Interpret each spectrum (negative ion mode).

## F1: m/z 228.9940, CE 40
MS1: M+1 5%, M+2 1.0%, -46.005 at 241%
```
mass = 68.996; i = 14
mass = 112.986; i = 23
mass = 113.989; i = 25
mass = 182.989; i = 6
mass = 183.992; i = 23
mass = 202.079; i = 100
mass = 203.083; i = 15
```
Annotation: Tentative composition C4H3F6O4-. Much of the strong signal is not assigned to this ion. Eluted at 3.2 min.

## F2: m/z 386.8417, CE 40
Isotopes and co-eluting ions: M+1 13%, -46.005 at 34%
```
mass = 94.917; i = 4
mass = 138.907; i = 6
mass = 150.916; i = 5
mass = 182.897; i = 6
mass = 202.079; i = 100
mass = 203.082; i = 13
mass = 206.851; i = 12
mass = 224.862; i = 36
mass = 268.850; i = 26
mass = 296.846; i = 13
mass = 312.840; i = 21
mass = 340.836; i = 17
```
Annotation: Likely inorganic or metal-containing ion. Confidence 0.80. Eluted at 3.2 min.

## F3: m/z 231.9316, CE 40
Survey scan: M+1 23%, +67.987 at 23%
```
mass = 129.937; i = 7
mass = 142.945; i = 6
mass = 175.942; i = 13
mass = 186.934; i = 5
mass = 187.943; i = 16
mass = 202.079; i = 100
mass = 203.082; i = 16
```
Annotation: Likely inorganic or metal-containing ion. Confidence 0.80. Eluted at 3.2 min.

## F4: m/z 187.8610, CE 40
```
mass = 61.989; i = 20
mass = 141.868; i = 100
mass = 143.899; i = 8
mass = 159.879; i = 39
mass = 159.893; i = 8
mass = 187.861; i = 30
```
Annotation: Likely inorganic or metal-containing ion. Confidence 0.80. Eluted at 3.2 min.

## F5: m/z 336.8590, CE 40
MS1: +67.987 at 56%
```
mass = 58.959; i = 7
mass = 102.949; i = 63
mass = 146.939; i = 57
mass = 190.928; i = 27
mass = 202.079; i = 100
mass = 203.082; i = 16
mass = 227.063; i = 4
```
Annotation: Likely inorganic or metal-containing ion. This scan alone may not settle the call. Confidence 0.78. Eluted at 3.2 min.

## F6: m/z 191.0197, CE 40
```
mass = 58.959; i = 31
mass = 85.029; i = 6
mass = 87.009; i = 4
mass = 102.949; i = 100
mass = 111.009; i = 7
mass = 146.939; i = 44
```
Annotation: The ion is C6H7O7-. Much of the strong signal is not assigned to this ion. The spectrum may be mixed. Eluted at 3.2 min.

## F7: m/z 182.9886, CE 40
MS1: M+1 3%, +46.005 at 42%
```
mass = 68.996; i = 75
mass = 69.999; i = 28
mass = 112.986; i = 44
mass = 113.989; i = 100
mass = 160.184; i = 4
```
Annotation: Tentative composition C3HF6O2-. Much of the strong signal is not assigned to this ion. Eluted at 3.2 min.

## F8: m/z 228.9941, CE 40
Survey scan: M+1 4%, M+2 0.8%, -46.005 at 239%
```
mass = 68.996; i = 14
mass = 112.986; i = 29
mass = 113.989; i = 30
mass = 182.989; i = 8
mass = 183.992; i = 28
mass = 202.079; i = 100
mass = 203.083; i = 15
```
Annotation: Tentative composition C4H3F6O4-. Much of the strong signal is not assigned to this ion. Eluted at 3.2 min.

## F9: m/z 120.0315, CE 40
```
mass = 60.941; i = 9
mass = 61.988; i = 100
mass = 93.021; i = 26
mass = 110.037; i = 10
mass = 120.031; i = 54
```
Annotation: Tentative composition C4H2N5-. Much of the strong signal is not assigned to this ion. Eluted at 3.2 min.

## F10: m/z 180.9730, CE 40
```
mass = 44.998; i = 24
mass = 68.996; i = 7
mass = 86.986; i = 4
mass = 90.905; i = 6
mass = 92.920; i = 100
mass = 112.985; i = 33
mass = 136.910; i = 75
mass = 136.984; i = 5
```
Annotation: Likely inorganic or metal-containing ion. This scan alone may not settle the call. Confidence 0.78. The spectrum may be mixed. Eluted at 3.2 min.

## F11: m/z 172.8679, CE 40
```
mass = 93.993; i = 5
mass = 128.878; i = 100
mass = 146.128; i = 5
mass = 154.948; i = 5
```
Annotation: Likely inorganic or metal-containing ion. Confidence 0.65. Eluted at 3.2 min.

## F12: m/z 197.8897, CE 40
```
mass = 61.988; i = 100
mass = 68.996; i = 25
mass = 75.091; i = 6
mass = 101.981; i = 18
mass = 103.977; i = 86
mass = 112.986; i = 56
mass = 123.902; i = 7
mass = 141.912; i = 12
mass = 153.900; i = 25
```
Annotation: Likely inorganic or metal-containing ion. Confidence 0.80. The spectrum may be mixed. Eluted at 3.2 min.

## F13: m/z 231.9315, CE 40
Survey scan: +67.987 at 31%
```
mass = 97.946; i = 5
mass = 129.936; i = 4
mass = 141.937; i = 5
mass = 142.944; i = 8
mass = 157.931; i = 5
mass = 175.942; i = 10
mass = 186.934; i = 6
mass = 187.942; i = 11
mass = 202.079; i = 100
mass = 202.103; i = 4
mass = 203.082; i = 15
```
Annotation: Likely inorganic or metal-containing ion. Confidence 0.80. Eluted at 3.2 min.

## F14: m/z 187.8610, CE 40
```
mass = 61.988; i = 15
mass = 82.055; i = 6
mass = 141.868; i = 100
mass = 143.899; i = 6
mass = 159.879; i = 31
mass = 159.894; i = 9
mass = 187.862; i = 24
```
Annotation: Likely inorganic or metal-containing ion. Confidence 0.80. Eluted at 3.2 min.

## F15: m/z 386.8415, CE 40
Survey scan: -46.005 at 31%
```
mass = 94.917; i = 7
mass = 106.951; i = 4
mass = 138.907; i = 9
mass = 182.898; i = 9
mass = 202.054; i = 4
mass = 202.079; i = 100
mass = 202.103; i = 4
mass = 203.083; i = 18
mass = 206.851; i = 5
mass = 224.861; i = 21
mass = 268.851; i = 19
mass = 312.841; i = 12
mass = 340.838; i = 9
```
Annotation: Likely inorganic or metal-containing ion. Confidence 0.80. Eluted at 3.2 min.

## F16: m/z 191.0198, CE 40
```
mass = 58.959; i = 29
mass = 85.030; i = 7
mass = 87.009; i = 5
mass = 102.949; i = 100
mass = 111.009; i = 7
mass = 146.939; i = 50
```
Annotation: The ion is C6H7O7-. Much of the strong signal is not assigned to this ion. The spectrum may be mixed. Eluted at 3.2 min.

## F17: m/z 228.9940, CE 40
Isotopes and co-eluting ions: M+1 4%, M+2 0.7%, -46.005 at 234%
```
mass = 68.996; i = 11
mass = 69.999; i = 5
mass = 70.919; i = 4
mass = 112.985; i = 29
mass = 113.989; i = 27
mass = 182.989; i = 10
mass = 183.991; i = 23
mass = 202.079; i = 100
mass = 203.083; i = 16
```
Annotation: Tentative composition C4H3F6O4-. Much of the strong signal is not assigned to this ion. Eluted at 3.3 min.

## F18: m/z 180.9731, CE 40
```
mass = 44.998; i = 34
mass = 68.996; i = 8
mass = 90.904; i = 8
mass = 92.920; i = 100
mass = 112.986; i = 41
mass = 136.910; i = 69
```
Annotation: Likely inorganic or metal-containing ion. This scan alone may not settle the call. Confidence 0.78. The spectrum may be mixed. Eluted at 3.3 min.

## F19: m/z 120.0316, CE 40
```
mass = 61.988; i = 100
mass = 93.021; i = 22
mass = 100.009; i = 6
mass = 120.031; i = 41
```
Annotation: Tentative composition C4H2N5-. This scan alone may not settle the call. Much of the strong signal is not assigned to this ion. Eluted at 3.3 min.

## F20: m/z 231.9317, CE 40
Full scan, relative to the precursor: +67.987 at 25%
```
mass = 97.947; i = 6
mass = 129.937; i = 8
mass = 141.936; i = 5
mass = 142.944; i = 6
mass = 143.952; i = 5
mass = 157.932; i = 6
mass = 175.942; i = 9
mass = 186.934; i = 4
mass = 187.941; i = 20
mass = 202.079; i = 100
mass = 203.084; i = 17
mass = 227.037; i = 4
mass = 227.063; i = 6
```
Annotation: Likely inorganic or metal-containing ion. Confidence 0.80. Eluted at 3.3 min.

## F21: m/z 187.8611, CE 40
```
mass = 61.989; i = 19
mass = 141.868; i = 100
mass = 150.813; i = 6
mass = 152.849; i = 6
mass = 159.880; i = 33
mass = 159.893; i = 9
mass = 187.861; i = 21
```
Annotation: Likely inorganic or metal-containing ion. Confidence 0.80. Eluted at 3.3 min.

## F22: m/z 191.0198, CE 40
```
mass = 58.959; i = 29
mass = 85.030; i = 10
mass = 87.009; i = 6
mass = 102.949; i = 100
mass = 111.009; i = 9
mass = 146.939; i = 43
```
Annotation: The ion is C6H7O7-. Much of the strong signal is not assigned to this ion. The spectrum may be mixed. Eluted at 3.3 min.

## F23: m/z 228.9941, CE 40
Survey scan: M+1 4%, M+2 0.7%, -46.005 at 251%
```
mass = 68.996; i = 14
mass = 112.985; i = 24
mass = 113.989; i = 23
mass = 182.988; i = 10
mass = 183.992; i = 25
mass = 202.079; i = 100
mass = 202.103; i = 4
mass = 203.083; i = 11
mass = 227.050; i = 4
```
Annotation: Tentative composition C4H3F6O4-. Much of the strong signal is not assigned to this ion. Eluted at 3.3 min.

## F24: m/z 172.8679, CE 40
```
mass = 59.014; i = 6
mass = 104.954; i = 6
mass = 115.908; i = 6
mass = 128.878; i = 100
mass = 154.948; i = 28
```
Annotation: Neutral losses: CO2 to 128.878. Eluted at 3.3 min.

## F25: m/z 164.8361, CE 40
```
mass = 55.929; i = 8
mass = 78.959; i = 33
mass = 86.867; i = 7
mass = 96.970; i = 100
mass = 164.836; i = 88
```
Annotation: Likely inorganic or metal-containing ion. This scan alone may not settle the call. Confidence 0.78. Eluted at 3.4 min.

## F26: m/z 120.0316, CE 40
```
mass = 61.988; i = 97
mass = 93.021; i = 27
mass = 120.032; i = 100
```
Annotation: Tentative composition C4H2N5-. Eluted at 3.4 min.

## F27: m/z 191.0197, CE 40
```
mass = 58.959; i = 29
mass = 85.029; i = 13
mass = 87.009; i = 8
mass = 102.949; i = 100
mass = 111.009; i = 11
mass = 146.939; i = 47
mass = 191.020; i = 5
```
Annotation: The ion is C6H7O7-. Much of the strong signal is not assigned to this ion. The spectrum may be mixed. Eluted at 3.4 min.

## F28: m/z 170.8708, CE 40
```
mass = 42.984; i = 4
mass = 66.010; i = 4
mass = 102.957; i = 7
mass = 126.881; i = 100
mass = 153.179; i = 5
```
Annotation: Likely inorganic or metal-containing ion. Confidence 0.65. Eluted at 3.4 min.

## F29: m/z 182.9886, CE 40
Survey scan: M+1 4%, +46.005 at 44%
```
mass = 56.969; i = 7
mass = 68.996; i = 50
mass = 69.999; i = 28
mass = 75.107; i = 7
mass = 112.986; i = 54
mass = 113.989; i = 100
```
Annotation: Tentative composition C3HF6O2-. Much of the strong signal is not assigned to this ion. Eluted at 3.4 min.

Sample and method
Mass spectrometer: Thermo Orbitrap Exploris 240
Study design: Gastrolobium bilobum plants were studied to find the biosynthetic pathway leading to fluoroacetate. Plants were grown with or without sodium fluoride or fed 13C-labelled precursors, and different tissues were extracted and analysed by untargeted HILIC LC-MS.
Run type: pooled QC
Sample: tissue factor: Pooled Sample; chromatography: HILIC; Acquity BEH (50 mm length × 2.1 mm i.d. 1.7 µm particle size); material: Plant; treatment factor: No Treatment
Study: Untargeted analysis of Gastrolobium bilobum
Repository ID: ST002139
